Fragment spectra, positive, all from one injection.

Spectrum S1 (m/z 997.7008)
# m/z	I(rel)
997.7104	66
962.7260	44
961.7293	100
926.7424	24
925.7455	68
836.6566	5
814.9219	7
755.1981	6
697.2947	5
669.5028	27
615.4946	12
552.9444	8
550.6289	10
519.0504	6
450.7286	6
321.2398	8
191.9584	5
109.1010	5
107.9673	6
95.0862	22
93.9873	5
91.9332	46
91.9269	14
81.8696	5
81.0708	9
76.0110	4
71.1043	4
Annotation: Mass differences fit HCl to 961.7293. Small ions: 95.0862 C7H11+, 81.0708 C6H9+. Formula: undetermined. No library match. Observed at 14.3 min.

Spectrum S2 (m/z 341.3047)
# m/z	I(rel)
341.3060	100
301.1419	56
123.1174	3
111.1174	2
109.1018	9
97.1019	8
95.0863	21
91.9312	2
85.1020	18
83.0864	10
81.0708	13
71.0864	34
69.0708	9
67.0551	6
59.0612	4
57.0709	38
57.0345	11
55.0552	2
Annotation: Tentative composition C21H41O3+. May be an in-source fragment. Observed at 14.4 min.
Peak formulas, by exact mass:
m/z 57.0345 C3H5O+
m/z 57.0709 C4H9+
m/z 67.0551 C5H7+
m/z 69.0708 C5H9+
m/z 71.0864 C5H11+
m/z 81.0708 C6H9+
m/z 83.0864 C6H11+
m/z 85.1020 C6H13+
m/z 95.0863 C7H11+
m/z 97.1019 C7H13+
m/z 109.1018 C8H13+
m/z 123.1174 C9H15+
m/z 341.3060 C21H41O3+ (precursor)

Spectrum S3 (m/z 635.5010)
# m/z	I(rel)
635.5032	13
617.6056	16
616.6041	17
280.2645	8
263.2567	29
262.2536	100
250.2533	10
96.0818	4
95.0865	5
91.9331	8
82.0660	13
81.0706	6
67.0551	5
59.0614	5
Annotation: Composition C37H72KO5+; not identified further. Another ion of the same compound would help confirm this. Much of the strong signal is not assigned to this ion. Observed at 14.4 min.

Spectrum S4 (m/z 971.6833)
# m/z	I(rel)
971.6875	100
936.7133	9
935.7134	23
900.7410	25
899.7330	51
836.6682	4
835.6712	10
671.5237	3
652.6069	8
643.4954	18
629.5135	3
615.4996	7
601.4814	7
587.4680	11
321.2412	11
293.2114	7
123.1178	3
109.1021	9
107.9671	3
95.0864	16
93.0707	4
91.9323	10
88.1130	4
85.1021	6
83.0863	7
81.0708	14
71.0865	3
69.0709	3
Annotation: Mass differences fit HCl to 935.7134. Small ions: 123.1178 C9H15+, 109.1021 C8H13+, 95.0864 C7H11+, 93.0707 C7H9+, 88.1130 C5H14N+, 85.1021 C6H13+, 83.0863 C6H11+, 81.0708 C6H9+, 71.0865 C5H11+, 69.0709 C5H9+. Formula: undetermined. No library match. Observed at 14.5 min.

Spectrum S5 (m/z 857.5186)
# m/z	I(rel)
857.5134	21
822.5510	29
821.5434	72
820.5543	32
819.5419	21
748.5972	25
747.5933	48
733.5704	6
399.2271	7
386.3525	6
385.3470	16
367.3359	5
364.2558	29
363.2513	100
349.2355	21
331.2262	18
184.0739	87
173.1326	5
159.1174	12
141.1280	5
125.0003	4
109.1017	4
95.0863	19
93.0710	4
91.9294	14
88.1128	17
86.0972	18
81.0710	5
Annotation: Mass differences fit HCl to 821.5434. Small ions: 95.0863 C7H11+, 88.1128 C5H14N+, 86.0972 C5H12N+. Formula: undetermined. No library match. Observed at 14.4 min.

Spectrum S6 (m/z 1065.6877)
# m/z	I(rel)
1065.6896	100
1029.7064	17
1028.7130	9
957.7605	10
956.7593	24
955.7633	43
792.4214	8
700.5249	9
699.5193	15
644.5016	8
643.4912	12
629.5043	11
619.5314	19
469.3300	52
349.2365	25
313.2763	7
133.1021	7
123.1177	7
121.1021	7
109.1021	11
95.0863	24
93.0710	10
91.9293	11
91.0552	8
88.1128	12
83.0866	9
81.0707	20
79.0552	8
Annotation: Small ions: 133.1021 C10H13+, 123.1177 C9H15+, 121.1021 C9H13+, 109.1021 C8H13+, 95.0863 C7H11+, 93.0710 C7H9+, 91.0552 C7H7+, 88.1128 C5H14N+, 83.0866 C6H11+, 81.0707 C6H9+, 79.0552 C6H7+. Possible markers: 91.0552 (benzyl or tropylium). Formula: undetermined. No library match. Observed at 14.4 min.

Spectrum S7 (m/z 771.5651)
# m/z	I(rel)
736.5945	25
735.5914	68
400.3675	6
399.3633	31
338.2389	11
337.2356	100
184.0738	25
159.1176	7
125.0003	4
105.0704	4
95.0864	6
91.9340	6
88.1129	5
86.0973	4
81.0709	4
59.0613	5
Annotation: Mass differences fit HCl to 735.5914. Small ions: 95.0864 C7H11+, 59.0613 C2H7N2+. Formula: undetermined. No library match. Observed at 14.5 min.

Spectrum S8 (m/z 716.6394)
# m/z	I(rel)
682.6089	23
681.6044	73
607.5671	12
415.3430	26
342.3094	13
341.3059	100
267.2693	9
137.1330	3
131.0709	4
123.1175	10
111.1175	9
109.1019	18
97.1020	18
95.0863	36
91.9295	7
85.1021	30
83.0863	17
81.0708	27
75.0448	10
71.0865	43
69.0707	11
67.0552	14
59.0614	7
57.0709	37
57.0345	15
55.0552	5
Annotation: Tentatively CCCCCCCCCCCCCCCCCC(=O)OCC(O)COCC(CO)OC(=O)CCCCCCCCCCCCCCCCC or a related isomer (C42H82O7, [M+NH4]+). Class: Glycerolipids. Observed at 14.5 min.
Possible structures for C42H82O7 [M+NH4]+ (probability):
CCCCCCCCCCCCCCCCCC(=O)OCC(O)COCC(O)COC(=O)CCCCCCCCCCCCCCCCC, p=9%
CCCCCCCCCCCCCCCCCC(=O)OCC(COCC(O)CO)OC(=O)CCCCCCCCCCCCCCCCC, p=7%
CCCCCCCCCCCCCCCCCC(=O)OCC(O)COCC(CO)OC(=O)CCCCCCCCCCCCCCCCC, p=5%
CCCCCCCCCCCCCCCCCC(=O)OC(CO)COCC(CO)OC(=O)CCCCCCCCCCCCCCCCC, p=3%
other, p=76%
Peak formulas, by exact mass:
m/z 55.0552 C4H7+
m/z 57.0345 C3H5O+
m/z 57.0709 C4H9+
m/z 67.0552 C5H7+
m/z 69.0707 C5H9+
m/z 71.0865 C5H11+
m/z 75.0448 C3H7O2+
m/z 81.0708 C6H9+
m/z 83.0863 C6H11+
m/z 85.1021 C6H13+
m/z 95.0863 C7H11+
m/z 97.1020 C7H13+
m/z 109.1019 C8H13+
m/z 111.1175 C8H15+
m/z 123.1175 C9H15+
m/z 131.0709 C6H11O3+
m/z 267.2693 C18H35O+
m/z 341.3059 C21H41O3+
m/z 415.3430 C24H47O5+
m/z 607.5671 C39H75O4+
m/z 681.6044 C42H81O6+ (loss of H2O + NH3)

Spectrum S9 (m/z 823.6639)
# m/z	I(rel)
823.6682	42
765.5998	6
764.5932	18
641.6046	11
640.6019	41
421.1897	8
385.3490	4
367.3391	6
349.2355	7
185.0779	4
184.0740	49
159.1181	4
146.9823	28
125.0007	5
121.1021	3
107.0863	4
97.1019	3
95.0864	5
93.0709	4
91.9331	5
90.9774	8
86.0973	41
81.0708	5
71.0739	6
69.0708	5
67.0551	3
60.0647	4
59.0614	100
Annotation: Tentative composition C46H93N2NaO6P+. Observed at 14.5 min.
Peak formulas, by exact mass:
m/z 59.0614 C2H7N2+
m/z 69.0708 C5H9+
m/z 81.0708 C6H9+
m/z 86.0973 C5H12N+
m/z 93.0709 C7H9+
m/z 95.0864 C7H11+
m/z 764.5932 C43H84NNaO6P+ (loss of C3H9N)
m/z 765.5998 C42H83N2NaO6P+ (loss of C4H10)
m/z 823.6682 C46H93N2NaO6P+ (precursor)

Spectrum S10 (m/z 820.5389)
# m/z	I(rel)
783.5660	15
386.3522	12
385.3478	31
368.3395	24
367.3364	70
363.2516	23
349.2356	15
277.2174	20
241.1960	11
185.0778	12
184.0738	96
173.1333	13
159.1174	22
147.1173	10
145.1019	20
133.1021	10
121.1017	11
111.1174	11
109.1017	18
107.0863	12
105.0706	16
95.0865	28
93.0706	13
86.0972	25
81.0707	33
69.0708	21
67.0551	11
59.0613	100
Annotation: Small ions: 145.1019 C11H13+, 133.1021 C10H13+, 121.1017 C9H13+, 111.1174 C8H15+, 109.1017 C8H13+, 107.0863 C8H11+, 105.0706 C8H9+, 95.0865 C7H11+, 93.0706 C7H9+, 86.0972 C5H12N+, 81.0707 C6H9+, 69.0708 C5H9+, 67.0551 C5H7+, 59.0613 C2H7N2+. Formula: undetermined. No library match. Observed at 14.4 min.

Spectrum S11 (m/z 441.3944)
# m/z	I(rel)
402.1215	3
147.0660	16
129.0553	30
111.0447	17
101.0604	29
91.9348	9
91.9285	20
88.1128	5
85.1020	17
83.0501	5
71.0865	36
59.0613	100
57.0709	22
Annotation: Likely formula C27H52O4 ([M+H]+, ion C27H53O4+). Class: Fatty Acyls. Observed at 14.3 min.
Possible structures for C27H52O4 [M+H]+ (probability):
CCCCCCCCCCCCCOC(=O)CCCCC(=O)OCCCCCCCC (in silico), p=14%
other, p=86%
Peak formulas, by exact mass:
m/z 57.0709 C4H9+
m/z 71.0865 C5H11+
m/z 83.0501 C5H7O+
m/z 85.1020 C6H13+
m/z 101.0604 C5H9O2+
m/z 111.0447 C6H7O2+
m/z 129.0553 C6H9O3+
m/z 147.0660 C6H11O4+

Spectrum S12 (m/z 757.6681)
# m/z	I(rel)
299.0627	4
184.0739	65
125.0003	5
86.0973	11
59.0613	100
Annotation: Small ions: 86.0973 C5H12N+, 59.0613 C2H7N2+. Formula: undetermined. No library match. Observed at 14.4 min.

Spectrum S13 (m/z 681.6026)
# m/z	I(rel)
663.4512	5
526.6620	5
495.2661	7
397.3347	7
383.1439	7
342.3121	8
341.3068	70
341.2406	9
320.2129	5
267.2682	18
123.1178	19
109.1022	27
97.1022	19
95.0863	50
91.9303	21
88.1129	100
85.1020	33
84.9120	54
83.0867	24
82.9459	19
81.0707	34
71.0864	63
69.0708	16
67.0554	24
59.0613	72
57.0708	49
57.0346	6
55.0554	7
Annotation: Tentative composition C42H81O6+. A better scan would help confirm this. Observed at 14.5 min.
Peak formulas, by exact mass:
m/z 55.0554 C4H7+
m/z 57.0346 C3H5O+
m/z 57.0708 C4H9+
m/z 67.0554 C5H7+
m/z 69.0708 C5H9+
m/z 71.0864 C5H11+
m/z 81.0707 C6H9+
m/z 83.0867 C6H11+
m/z 85.1020 C6H13+
m/z 95.0863 C7H11+
m/z 97.1022 C7H13+
m/z 109.1022 C8H13+
m/z 123.1178 C9H15+
m/z 267.2682 C18H35O+
m/z 341.3068 C21H41O3+
m/z 397.3347 C24H45O4+

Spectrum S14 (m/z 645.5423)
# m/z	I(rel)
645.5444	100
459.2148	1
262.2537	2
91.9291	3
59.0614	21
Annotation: Composition C39H74NaO5+; not identified further. A better scan would help confirm this. Observed at 14.5 min.

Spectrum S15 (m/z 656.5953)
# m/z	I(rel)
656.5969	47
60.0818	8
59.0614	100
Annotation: Tentative composition C41H79NNaO3+. Another ion of the same compound would help confirm this. Much of the strong signal is not assigned to this ion. Observed at 14.5 min.

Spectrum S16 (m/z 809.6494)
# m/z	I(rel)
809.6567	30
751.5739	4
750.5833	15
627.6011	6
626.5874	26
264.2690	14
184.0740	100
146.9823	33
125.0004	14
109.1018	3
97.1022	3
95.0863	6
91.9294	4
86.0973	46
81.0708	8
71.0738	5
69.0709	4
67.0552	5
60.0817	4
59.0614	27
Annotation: Tentative composition C45H91N2NaO6P+. Observed at 14.5 min.
Peak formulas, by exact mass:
m/z 59.0614 C2H7N2+
m/z 67.0552 C5H7+
m/z 69.0709 C5H9+
m/z 81.0708 C6H9+
m/z 86.0973 C5H12N+
m/z 95.0863 C7H11+
m/z 750.5833 C42H82NNaO6P+ (loss of C3H9N)
m/z 809.6567 C45H91N2NaO6P+ (precursor)

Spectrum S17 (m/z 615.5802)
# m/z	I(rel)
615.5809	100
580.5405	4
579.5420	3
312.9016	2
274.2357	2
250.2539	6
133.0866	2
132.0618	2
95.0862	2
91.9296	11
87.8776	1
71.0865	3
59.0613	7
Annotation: Tentative composition C37H76NO5+. The selected precursor is its M+1 isotope peak. Observed at 14.4 min.

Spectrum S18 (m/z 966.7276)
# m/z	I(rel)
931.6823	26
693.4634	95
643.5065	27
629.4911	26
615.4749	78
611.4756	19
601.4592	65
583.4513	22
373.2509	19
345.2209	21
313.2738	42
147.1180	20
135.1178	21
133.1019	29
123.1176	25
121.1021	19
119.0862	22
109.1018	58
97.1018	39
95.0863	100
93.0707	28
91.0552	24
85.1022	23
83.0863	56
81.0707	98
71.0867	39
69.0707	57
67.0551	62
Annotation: Small ions: 147.1180 C11H15+, 135.1178 C10H15+, 133.1019 C10H13+, 123.1176 C9H15+, 121.1021 C9H13+, 119.0862 C9H11+, 109.1018 C8H13+, 97.1018 C7H13+, 95.0863 C7H11+, 93.0707 C7H9+, 91.0552 C7H7+, 85.1022 C6H13+, 83.0863 C6H11+, 81.0707 C6H9+, 71.0867 C5H11+, 69.0707 C5H9+, 67.0551 C5H7+. Possible markers: 91.0552 (benzyl or tropylium). Formula: undetermined. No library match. Observed at 14.5 min.

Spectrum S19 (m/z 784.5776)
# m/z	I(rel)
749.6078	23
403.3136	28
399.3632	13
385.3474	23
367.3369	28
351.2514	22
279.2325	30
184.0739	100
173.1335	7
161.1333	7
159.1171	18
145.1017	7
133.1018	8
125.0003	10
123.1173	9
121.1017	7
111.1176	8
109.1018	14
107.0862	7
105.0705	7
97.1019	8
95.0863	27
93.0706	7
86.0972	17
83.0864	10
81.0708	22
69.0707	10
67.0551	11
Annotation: Small ions: 161.1333 C12H17+, 133.1018 C10H13+, 121.1017 C9H13+, 111.1176 C8H15+, 109.1018 C8H13+, 107.0862 C8H11+, 105.0705 C8H9+, 97.1019 C7H13+, 95.0863 C7H11+, 93.0706 C7H9+, 86.0972 C5H12N+, 83.0864 C6H11+, 81.0708 C6H9+, 69.0707 C5H9+, 67.0551 C5H7+. Formula: undetermined. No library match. Observed at 14.5 min.

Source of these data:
Organism: Homo sapiens
Mass spectrometer: Q-Exactive
Study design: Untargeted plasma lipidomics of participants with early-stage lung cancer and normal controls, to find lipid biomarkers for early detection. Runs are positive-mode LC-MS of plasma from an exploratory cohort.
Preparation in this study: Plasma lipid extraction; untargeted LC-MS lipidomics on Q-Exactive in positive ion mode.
Run details: material: plasma; clinical group: normal control; method: positive mode LC-MS, Q-Exactive
Data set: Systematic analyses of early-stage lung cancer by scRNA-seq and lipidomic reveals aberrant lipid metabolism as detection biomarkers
